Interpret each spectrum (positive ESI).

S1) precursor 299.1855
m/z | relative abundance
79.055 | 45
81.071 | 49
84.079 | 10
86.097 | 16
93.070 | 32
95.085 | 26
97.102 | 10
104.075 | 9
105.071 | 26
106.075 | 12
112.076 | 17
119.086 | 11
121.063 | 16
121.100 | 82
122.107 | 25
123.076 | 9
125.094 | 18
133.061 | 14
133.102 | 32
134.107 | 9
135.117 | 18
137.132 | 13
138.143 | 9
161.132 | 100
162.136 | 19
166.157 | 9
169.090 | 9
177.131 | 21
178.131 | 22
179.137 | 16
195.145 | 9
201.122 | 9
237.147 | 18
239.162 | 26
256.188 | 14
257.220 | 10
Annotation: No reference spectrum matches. No confident formula. Precursor loses C6H10O5 to 137.132. Fragments with one fitting formula: 161.132 C12H17+, 137.132 C10H17+, 121.100 C9H13+, 95.085 C7H11+, 93.070 C7H9+, 79.055 C6H7+. Retention time: 190 s.

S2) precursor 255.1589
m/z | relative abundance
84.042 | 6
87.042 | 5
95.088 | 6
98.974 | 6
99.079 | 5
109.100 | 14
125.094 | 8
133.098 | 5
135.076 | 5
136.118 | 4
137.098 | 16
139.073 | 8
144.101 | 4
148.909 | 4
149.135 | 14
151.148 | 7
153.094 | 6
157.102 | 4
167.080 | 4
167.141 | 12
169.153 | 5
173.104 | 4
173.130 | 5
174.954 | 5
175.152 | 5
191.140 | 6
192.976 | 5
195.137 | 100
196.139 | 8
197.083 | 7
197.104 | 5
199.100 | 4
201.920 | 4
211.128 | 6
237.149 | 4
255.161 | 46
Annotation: Ion formula probably C14H23O4+. This scan alone may not settle the call. Retention time: 191 s.
Fragment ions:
- 255.161 C14H23O4+ (precursor)
- 237.149 C14H21O3+ (H2O lost)
- 195.137 C12H19O2+ (C2H4O2 lost)
- 151.148 C11H19+
- 109.100 C8H13+

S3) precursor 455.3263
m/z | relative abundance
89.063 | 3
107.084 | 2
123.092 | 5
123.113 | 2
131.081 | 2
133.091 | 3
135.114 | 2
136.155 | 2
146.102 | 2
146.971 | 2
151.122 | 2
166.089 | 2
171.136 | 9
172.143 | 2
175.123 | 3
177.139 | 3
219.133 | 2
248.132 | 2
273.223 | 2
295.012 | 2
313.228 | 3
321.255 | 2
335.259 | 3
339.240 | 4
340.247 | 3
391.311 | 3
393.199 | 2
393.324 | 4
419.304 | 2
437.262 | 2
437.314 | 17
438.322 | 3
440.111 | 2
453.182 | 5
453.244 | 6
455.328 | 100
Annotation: Ion formula probably C28H43N2O3+. Retention time: 208 s.

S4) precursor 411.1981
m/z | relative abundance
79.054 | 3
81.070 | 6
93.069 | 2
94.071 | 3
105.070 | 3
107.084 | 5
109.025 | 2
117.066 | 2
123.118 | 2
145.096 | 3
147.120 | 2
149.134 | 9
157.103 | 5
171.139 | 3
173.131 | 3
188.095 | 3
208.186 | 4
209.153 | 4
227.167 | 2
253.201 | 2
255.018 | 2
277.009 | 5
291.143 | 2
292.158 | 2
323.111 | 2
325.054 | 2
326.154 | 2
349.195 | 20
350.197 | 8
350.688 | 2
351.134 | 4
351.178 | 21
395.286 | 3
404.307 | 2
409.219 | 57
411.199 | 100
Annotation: Ion formula C19H32NaO8+; adduct and structure open. This scan alone may not settle the call. Retention time: 210 s.

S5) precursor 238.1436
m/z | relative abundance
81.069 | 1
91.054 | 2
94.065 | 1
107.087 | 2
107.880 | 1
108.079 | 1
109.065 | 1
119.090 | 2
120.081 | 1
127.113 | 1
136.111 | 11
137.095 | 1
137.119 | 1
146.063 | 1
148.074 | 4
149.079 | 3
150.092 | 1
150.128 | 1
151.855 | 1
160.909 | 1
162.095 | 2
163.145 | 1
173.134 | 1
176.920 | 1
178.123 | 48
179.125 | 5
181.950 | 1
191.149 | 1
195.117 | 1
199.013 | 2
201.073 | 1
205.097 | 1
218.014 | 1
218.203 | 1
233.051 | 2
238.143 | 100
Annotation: Likely formula C13H19NO3 ([M+H]+, ion C13H20NO3+). This scan alone may not settle the call. Retention time: 195 s.
Fragment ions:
- 238.143 C13H20NO3+ (precursor)
- 178.123 C11H16NO+ (C2H4O2 lost)
- 136.111 C9H14N+

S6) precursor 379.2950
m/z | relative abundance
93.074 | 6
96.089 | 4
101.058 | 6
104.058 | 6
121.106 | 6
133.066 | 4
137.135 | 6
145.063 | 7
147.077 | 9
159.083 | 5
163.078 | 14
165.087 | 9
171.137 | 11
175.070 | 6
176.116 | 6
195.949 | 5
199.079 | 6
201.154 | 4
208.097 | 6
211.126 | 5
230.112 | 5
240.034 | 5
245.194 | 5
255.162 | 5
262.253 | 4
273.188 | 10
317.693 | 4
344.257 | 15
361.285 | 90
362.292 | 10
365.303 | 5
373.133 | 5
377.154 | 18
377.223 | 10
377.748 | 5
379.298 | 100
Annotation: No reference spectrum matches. Ranked ion formulas (unconfirmed): C22H39N2O3+ 0.91. Top candidate: [M+H]+ of C22H38N2O3. If C22H39N2O3+: fragments: 361.285 C22H37N2O2+, 344.257 C22H34NO2+, 262.253 C18H32N+, 208.097 C11H14NO3+, 171.137 C10H19O2+, 147.077 C5H11N2O3+. Precursor loses H2O + NH3 to 344.257. Retention time: 210 s.

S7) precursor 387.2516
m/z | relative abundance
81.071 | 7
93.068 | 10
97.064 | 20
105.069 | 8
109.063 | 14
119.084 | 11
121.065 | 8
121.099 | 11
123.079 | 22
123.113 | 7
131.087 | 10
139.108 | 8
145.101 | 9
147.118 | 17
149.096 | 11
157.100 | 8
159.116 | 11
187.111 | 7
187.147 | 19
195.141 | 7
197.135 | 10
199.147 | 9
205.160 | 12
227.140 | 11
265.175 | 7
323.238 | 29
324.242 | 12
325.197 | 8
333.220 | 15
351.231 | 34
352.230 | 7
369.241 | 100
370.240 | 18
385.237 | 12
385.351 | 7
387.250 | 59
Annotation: Ion formula C24H35O4+; adduct and structure open. This scan alone may not settle the call. Retention time: 205 s.
Fragment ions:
- 387.250 C24H35O4+ (precursor)
- 369.241 C24H33O3+ (H2O lost)
- 351.231 C24H31O2+ (2 H2O lost)
- 333.220 C24H29O+ (3 H2O lost)
- 187.111 C13H15O+
- 159.116 C12H15+
- 157.100 C12H13+
- 149.096 C10H13O+
- 145.101 C11H13+
- 121.065 C8H9O+
- 119.084 C9H11+
- 105.069 C8H9+
- 97.064 C6H9O+
Structure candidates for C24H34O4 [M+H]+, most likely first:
- Bufalin, CC12CCC(O)CC1CCC1C2CCC2(C)C(c3ccc(=O)oc3)CCC12O (22%)
- not listed (78%)

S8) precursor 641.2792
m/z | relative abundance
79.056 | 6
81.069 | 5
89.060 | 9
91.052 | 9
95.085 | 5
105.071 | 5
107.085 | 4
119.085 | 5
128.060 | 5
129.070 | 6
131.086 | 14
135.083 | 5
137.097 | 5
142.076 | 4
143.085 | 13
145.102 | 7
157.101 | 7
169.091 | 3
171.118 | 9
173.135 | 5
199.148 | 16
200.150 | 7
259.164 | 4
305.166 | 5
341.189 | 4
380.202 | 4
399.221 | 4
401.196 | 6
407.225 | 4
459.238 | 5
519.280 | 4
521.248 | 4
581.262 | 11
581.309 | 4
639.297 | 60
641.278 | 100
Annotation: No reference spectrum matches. No confident formula. Fragments with one fitting formula: 157.101 C12H13+, 143.085 C11H11+, 119.085 C9H11+, 107.085 C8H11+, 95.085 C7H11+, 89.060 C4H9O2+, 81.069 C6H9+. Retention time: 211 s.

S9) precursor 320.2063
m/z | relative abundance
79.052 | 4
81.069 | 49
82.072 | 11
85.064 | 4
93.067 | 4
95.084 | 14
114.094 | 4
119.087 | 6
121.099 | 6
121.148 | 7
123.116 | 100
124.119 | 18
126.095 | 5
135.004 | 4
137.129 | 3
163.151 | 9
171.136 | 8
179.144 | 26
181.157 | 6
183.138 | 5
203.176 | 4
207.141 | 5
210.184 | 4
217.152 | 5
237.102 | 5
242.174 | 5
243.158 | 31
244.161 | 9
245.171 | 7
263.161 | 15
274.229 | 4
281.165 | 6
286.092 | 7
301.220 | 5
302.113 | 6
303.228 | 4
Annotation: Likely formula C15H26O6 ([M+NH4]+, ion C15H30NO6+). This scan alone may not settle the call. Retention time: 207 s.
Fragment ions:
- 243.158 C13H23O4+ (C2H7NO2 lost)
- 242.174 C13H24NO3+ (C2H6O3 lost)
- 183.138 C11H19O2+
- 123.116 C9H15+
- 81.069 C6H9+

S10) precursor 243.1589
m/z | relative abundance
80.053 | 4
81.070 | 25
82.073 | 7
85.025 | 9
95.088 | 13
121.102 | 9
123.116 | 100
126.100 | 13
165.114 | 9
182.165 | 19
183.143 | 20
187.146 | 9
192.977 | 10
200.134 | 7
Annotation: Ion formula C13H23O4+; adduct and structure open. This scan alone may not settle the call. Retention time: 211 s.
Fragment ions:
- 123.116 C9H15+
- 121.102 C9H13+
- 81.070 C6H9+

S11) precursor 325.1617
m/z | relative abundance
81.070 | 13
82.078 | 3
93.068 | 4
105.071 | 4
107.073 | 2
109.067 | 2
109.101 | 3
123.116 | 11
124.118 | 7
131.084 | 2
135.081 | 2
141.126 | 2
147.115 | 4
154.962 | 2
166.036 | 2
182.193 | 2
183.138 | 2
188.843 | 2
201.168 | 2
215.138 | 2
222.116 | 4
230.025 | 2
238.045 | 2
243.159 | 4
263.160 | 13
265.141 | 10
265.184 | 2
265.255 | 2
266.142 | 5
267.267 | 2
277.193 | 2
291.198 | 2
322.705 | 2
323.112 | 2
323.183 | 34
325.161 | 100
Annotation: Ion formula probably C15H26NaO6+. This scan alone may not settle the call. Retention time: 206 s.

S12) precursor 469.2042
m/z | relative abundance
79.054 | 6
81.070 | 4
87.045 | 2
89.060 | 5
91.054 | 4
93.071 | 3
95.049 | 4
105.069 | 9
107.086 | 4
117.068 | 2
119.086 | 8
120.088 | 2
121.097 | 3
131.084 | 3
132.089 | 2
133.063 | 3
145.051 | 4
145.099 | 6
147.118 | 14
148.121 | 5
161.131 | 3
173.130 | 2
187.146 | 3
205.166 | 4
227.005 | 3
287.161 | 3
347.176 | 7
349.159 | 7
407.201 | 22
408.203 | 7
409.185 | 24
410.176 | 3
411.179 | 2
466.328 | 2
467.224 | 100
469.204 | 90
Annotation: Ion formula probably C21H34NaO10+. This ion alone may not settle the call. Retention time: 199 s.

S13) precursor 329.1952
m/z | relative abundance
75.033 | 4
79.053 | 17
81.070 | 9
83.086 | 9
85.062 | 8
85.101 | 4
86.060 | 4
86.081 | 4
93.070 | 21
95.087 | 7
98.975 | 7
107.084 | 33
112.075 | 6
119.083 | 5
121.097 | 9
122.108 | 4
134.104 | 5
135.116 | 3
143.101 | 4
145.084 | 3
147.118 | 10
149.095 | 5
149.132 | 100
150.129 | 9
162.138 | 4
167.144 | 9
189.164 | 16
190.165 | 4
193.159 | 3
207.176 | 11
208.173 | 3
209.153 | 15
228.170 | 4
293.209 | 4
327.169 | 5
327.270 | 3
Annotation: Likely formula C17H28O6 ([M+H]+, ion C17H29O6+). This scan alone may not settle the call. Retention time: 210 s.
Fragment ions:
- 209.153 C13H21O2+
- 189.164 C14H21+
- 149.132 C11H17+
- 149.095 C10H13O+
- 93.070 C7H9+
- 85.101 C6H13+
- 83.086 C6H11+
- 81.070 C6H9+
- 79.053 C6H7+

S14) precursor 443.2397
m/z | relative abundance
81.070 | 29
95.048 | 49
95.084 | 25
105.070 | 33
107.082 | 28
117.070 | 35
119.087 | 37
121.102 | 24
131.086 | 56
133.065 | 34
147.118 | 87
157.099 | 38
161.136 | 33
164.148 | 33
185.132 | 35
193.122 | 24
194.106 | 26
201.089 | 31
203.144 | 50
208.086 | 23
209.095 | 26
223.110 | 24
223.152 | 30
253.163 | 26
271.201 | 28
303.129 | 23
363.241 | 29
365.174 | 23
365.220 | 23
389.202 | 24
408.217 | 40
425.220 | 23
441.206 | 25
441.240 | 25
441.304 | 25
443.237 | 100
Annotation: Ion formula probably C24H36NaO6+. Retention time: 196 s.

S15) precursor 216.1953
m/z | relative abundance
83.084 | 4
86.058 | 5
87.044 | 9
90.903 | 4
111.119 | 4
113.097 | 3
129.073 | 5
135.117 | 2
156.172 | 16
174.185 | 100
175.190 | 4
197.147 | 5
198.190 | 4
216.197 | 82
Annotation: Likely formula C12H25NO2 ([M+H]+, ion C12H26NO2+). This scan alone may not settle the call. Retention time: 194 s.
Fragment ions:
- 216.197 C12H26NO2+ (precursor)
- 174.185 C10H24NO+ (C2H2O lost)
- 87.044 C4H7O2+

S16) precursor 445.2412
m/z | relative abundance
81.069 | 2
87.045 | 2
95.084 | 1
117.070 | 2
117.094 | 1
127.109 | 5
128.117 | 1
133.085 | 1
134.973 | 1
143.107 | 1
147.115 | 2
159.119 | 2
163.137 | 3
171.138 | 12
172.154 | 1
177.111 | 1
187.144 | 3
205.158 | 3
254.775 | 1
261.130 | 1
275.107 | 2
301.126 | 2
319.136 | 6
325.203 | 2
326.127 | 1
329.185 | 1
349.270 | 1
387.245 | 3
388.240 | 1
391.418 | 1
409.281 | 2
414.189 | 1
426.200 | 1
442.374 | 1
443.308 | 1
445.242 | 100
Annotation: Ion formula C20H38NaO9+; adduct and structure open. This scan alone may not settle the call. Retention time: 205 s.

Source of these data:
Organism: Homo sapiens
Mass spectrometer: maXis
Study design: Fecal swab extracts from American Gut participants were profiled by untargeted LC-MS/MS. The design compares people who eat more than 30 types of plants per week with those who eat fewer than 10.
Material: feces (swab extract)
Extract: 90% ethanol-water
Project: AMG Veg 500 09222016
